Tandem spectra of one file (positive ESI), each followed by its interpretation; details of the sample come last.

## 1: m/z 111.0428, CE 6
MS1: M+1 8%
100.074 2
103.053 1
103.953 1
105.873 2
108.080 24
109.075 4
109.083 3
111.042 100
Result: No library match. No confident formula. RT = 3.0 min

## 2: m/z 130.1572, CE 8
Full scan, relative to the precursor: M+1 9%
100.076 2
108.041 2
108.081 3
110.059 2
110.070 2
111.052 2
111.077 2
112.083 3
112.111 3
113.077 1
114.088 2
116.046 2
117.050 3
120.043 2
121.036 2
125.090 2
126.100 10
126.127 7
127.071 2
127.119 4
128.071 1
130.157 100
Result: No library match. No confident formula. RT = 3.0 min

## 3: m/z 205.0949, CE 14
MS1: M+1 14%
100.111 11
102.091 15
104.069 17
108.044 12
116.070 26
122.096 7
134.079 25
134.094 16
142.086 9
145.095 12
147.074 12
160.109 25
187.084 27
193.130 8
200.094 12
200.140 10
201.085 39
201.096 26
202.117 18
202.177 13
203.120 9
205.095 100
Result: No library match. No confident formula. Losses from the precursor: H2O to 187.084. Small ions: 122.096 C8H12N+, 116.070 C5H10NO2+, 108.044 C6H6NO+, 104.069 C4H10NO2+, 102.091 C5H12NO+. RT = 3.0 min

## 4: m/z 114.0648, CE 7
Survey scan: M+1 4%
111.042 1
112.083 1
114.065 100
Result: The ion is C4H8N3O+. May be an in-source fragment. RT = 3.1 min

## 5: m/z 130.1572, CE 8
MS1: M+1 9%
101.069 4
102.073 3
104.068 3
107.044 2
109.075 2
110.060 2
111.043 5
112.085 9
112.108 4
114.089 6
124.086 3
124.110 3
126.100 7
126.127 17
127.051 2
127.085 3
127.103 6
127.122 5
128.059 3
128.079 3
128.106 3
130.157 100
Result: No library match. No confident formula. RT = 2.8 min

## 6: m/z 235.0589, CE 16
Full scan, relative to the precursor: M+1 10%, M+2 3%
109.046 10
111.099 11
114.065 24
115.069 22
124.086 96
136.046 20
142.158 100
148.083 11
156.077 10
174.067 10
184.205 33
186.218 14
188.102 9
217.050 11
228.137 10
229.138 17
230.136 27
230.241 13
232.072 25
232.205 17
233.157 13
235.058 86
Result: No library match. No confident formula. Small ions: 124.086 C6H10N3+. RT = 2.9 min

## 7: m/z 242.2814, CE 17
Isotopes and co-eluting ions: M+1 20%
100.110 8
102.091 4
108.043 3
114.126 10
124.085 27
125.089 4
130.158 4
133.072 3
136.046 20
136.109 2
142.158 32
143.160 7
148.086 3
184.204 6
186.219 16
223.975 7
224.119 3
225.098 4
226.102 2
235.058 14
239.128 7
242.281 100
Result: Tentative composition C16H36N+. RT = 2.9 min

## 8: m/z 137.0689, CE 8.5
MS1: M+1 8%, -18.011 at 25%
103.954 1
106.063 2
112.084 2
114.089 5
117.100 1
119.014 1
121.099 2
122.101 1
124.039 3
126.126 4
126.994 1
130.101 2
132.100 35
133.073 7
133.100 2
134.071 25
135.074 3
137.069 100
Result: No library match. No confident formula. RT = 2.9 min

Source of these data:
Sample origin: Homo sapiens
MS platform: Agilent 6550 QTOF
Method: HILIC positive mode
Material: follicular fluid
Sample: fertility status: Control; sample source: Follicular fluid
Title: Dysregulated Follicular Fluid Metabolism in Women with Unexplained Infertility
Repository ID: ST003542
